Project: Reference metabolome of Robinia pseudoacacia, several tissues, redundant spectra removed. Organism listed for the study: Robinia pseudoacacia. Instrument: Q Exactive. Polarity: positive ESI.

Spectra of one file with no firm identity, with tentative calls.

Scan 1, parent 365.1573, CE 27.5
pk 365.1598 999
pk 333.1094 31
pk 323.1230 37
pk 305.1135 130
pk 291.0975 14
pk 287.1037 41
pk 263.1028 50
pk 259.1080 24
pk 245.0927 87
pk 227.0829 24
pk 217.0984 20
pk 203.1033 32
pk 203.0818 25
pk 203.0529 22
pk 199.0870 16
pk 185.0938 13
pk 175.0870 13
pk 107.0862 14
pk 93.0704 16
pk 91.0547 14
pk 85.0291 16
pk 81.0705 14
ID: Losses from the precursor: C6H12O6 to 185.0938. By mass alone: 107.0862 C8H11+, 93.0704 C7H9+, 91.0547 C7H7+, 85.0291 C4H5O2+, 81.0705 C6H9+.

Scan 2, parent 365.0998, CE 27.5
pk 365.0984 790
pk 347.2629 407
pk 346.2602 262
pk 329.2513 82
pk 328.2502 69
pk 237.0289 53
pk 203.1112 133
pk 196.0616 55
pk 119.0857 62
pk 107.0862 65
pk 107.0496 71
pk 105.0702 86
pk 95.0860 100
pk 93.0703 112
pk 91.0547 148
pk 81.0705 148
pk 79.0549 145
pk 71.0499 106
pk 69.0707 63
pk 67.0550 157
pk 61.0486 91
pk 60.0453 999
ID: Ion formula probably C19H18NaO6+.

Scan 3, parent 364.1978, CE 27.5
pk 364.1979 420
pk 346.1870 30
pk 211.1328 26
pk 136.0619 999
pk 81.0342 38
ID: Ion formula probably C17H26N5O4+. Estimated probability 0.66.
Fragment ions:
  136.0619: C5H6N5+
  364.1979: precursor

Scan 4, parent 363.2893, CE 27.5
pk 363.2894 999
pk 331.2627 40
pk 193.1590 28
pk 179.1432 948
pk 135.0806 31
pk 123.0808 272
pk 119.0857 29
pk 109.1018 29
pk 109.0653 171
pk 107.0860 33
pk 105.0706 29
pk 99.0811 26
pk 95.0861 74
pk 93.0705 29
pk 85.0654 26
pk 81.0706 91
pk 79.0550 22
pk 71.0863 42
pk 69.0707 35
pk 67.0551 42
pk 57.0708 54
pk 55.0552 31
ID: [M+H]+ of C23H38O3; a weak lead is methyl 11-(3,4-dimethyl-5-pentylfuran-2-yl)undec-10-enoate, CCCCCc1oc(C=CCCCCCCCCC(=O)OC)c(C)c1C or something close to it. Class: Fatty Acyls. Estimated probability 0.58.
Candidates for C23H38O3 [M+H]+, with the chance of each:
  methyl 11-(3,4-dimethyl-5-pentylfuran-2-yl)undec-10-enoate, CCCCCc1oc(C=CCCCCCCCCC(=O)OC)c(C)c1C 58%
  not listed 42%
Fragment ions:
  57.0708: C4H9+
  67.0551: C5H7+
  71.0863: C5H11+
  81.0706: C6H9+
  95.0861: C7H11+
  109.0653: C7H9O+
  123.0808: C8H11O+
  179.1432: C12H19O+
  331.2627: C22H35O2+ (CH4O lost)
  363.2894: precursor

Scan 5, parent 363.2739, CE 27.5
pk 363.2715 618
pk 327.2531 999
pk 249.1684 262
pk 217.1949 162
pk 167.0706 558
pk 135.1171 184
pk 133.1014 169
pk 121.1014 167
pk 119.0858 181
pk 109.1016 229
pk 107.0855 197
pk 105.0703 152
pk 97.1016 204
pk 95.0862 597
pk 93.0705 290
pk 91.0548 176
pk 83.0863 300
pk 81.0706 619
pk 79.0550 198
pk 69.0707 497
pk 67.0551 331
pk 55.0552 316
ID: Candidate ion formulas, none certain: C19H39O6+ (score 0.89, explains 75%). Top candidate: [M+H]+ of C19H38O6. Assuming C19H39O6+: assigned ions: 327.2531 C19H35O4+, 217.1949 C16H25+, 167.0706 C9H11O3+, 135.1171 C10H15+, 133.1014 C10H13+, 121.1014 C9H13+, 119.0858 C9H11+, 109.1016 C8H13+, 107.0855 C8H11+, 105.0703 C8H9+, 97.1016 C7H13+, 95.0862 C7H11+, 93.0705 C7H9+, 91.0548 C7H7+, 83.0863 C6H11+, 81.0706 C6H9+, 79.0550 C6H7+, 69.0707 C5H9+, 67.0551 C5H7+, 55.0552 C4H7+. Losses from the precursor: 2 H2O to 327.2531.

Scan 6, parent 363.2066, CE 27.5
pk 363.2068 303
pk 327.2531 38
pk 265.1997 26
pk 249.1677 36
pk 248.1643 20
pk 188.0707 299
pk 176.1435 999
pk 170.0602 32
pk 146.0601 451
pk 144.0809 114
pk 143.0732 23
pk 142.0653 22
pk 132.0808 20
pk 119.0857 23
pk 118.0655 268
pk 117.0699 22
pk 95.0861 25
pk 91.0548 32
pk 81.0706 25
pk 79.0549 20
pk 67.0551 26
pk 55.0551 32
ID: Ion formula probably C23H27N2O2+. Estimated probability 0.83.
Fragment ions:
  118.0655: C8H8N+
  144.0809: C10H10N+
  146.0601: C9H8NO+
  176.1435: C12H18N+
  188.0707: C11H10NO2+
  363.2068: precursor

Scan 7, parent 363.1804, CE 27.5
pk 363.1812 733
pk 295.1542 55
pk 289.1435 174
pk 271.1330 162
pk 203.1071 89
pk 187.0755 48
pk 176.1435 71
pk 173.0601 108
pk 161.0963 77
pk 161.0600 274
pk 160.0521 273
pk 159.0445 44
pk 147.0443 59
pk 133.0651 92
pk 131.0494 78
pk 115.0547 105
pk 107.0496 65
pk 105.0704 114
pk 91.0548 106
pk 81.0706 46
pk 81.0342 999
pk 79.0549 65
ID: C20H27O6+; most likely C20H26O6 as [M+H]+. No structure assigned. Estimated probability 0.84.
Fragment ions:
  79.0549: C6H7+
  81.0342: C5H5O+
  81.0706: C6H9+
  91.0548: C7H7+
  105.0704: C8H9+
  107.0496: C7H7O+
  115.0547: C9H7+
  131.0494: C9H7O+
  133.0651: C9H9O+
  147.0443: C9H7O2+
  159.0445: C10H7O2+
  160.0521: C10H8O2+•
  161.0600: C10H9O2+
  161.0963: C11H13O+
  173.0601: C11H9O2+
  187.0755: C12H11O2+
  203.1071: C13H15O2+
  271.1330: C17H19O3+ (C3H8O3 lost)
  289.1435: C17H21O4+ (C3H6O2 lost)
  295.1542: C16H23O5+ (C4H4O lost)
  363.1812: precursor

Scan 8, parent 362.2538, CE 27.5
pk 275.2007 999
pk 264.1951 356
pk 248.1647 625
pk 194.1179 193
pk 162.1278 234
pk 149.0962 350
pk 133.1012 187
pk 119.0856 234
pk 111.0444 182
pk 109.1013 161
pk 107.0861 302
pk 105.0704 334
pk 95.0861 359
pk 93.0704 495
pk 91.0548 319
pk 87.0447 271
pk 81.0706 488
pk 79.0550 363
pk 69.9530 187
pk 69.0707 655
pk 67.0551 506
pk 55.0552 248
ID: Ion formula C18H36NO6+; adduct and structure open. Class: Fatty Acyls. Estimated probability 0.99.
Fragment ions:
  55.0552: C4H7+
  67.0551: C5H7+
  69.0707: C5H9+
  79.0550: C6H7+
  81.0706: C6H9+
  87.0447: C4H7O2+
  91.0548: C7H7+
  93.0704: C7H9+
  95.0861: C7H11+
  105.0704: C8H9+
  107.0861: C8H11+
  109.1013: C8H13+
  111.0444: C6H7O2+
  119.0856: C9H11+
  133.1012: C10H13+
  149.0962: C10H13O+
  162.1278: C11H16N+
  194.1179: C11H16NO2+
  248.1647: C15H22NO2+

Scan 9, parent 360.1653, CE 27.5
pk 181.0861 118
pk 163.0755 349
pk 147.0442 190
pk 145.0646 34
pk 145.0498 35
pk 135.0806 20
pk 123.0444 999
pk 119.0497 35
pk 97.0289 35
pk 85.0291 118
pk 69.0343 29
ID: [M+NH4]+ of C16H22O8; a weak lead is CC(=O)CCc1ccc(OC2OC(CO)C(O)C(O)C2O)c(O)c1 or something close to it. Class: Organooxygen compounds. Estimated probability 0.51.
Candidates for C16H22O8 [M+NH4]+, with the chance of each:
  Myzodendrone, CC(=O)CCc1ccc(O)c(OC2OC(CO)C(O)C(O)C2O)c1 16%
  CC(=O)CCc1ccc(OC2OC(CO)C(O)C(O)C2O)c(O)c1 8%
  not listed 76%
Fragment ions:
  85.0291: C4H5O2+
  123.0444: C7H7O2+
  147.0442: C9H7O2+
  163.0755: C10H11O2+
  181.0861: C10H13O3+

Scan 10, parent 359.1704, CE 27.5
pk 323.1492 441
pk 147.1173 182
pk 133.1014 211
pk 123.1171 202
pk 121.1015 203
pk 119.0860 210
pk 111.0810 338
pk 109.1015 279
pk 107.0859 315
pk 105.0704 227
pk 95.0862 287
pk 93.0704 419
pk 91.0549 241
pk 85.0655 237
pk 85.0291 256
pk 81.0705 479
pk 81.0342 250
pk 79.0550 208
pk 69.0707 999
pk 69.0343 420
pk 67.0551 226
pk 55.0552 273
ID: C17H27O8+; most likely C17H26O8 as [M+H]+. No structure assigned. Estimated probability 0.87.
Fragment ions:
  55.0552: C4H7+
  67.0551: C5H7+
  69.0343: C4H5O+
  69.0707: C5H9+
  79.0550: C6H7+
  81.0342: C5H5O+
  81.0705: C6H9+
  85.0291: C4H5O2+
  85.0655: C5H9O+
  91.0549: C7H7+
  93.0704: C7H9+
  95.0862: C7H11+
  105.0704: C8H9+
  107.0859: C8H11+
  109.1015: C8H13+
  111.0810: C7H11O+
  119.0860: C9H11+
  121.1015: C9H13+
  123.1171: C9H15+
  133.1014: C10H13+
  147.1173: C11H15+
  323.1492: C17H23O6+ (2 H2O lost)

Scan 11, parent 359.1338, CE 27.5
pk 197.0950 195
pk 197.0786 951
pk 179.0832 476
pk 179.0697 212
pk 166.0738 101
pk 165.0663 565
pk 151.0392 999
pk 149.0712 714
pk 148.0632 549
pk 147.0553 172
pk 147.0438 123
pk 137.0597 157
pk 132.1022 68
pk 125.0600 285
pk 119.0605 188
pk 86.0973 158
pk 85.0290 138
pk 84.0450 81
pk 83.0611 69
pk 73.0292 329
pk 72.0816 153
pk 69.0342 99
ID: Losses from the precursor: C6H12O6 to 179.0697. By mass alone: 132.1022 C6H14NO2+, 125.0600 C7H9O2+, 119.0605 C7H7N2+, 85.0290 C4H5O2+, 84.0450 C4H6NO+, 69.0342 C4H5O+.

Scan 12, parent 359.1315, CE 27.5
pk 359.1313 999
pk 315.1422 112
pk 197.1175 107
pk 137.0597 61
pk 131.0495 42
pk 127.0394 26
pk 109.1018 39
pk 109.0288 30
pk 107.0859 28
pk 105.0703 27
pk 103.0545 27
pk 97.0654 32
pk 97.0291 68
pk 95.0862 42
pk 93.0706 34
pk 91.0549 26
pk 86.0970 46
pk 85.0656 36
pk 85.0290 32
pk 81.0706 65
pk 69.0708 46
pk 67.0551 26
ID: Losses from the precursor: CO2 to 315.1422. By mass alone: 127.0394 C6H7O3+, 109.1018 C8H13+, 109.0288 C6H5O2+, 107.0859 C8H11+, 105.0703 C8H9+, 103.0545 C8H7+, 97.0654 C6H9O+, 97.0291 C5H5O2+, 95.0862 C7H11+, 93.0706 C7H9+, 91.0549 C7H7+, 86.0970 C5H12N+, 85.0290 C4H5O2+. Often a marker: 91.0549 (benzyl or tropylium), 86.0970 (leucine or isoleucine immonium); isomers are possible.

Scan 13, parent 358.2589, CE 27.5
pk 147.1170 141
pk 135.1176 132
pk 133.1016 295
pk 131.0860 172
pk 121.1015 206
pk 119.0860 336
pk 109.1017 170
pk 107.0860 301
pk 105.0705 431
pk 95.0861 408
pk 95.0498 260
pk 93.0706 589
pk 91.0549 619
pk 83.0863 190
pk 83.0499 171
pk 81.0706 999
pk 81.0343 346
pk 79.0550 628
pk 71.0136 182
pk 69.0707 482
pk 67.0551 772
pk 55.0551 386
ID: C19H36NO5+; most likely C19H32O5 as [M+NH4]+. No structure assigned. Estimated probability 0.90.
Fragment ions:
  55.0551: C4H7+
  67.0551: C5H7+
  69.0707: C5H9+
  71.0136: C3H3O2+
  79.0550: C6H7+
  81.0343: C5H5O+
  81.0706: C6H9+
  83.0499: C5H7O+
  83.0863: C6H11+
  91.0549: C7H7+
  93.0706: C7H9+
  95.0498: C6H7O+
  95.0861: C7H11+
  105.0705: C8H9+
  107.0860: C8H11+
  109.1017: C8H13+
  119.0860: C9H11+
  121.1015: C9H13+
  131.0860: C10H11+
  133.1016: C10H13+
  135.1176: C10H15+
  147.1170: C11H15+

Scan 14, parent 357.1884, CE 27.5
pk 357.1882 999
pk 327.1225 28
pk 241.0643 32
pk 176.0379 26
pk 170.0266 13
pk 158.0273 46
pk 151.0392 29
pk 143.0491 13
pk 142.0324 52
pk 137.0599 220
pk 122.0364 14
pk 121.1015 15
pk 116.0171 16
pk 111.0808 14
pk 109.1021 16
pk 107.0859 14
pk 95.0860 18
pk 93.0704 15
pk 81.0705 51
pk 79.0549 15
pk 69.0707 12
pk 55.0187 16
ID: Candidate ion formulas, none certain: C22H29O2S+ (score 0.15, explains 51%); C16H30NaO7+ (score 0.10, explains 56%). By mass alone: 121.1015 C9H13+, 111.0808 C7H11O+, 107.0859 C8H11+, 95.0860 C7H11+, 93.0704 C7H9+, 81.0705 C6H9+, 79.0549 C6H7+.

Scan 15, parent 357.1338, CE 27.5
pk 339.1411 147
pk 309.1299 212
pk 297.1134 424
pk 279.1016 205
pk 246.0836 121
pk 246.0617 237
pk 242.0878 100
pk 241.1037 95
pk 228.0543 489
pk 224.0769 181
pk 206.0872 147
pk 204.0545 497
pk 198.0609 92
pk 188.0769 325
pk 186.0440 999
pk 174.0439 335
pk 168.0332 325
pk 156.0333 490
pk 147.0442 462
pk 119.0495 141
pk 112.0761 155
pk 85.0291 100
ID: Losses from the precursor: CH4S to 309.1299, C2H4O2 to 297.1134. By mass alone: 112.0761 C6H10NO+, 85.0291 C4H5O2+.
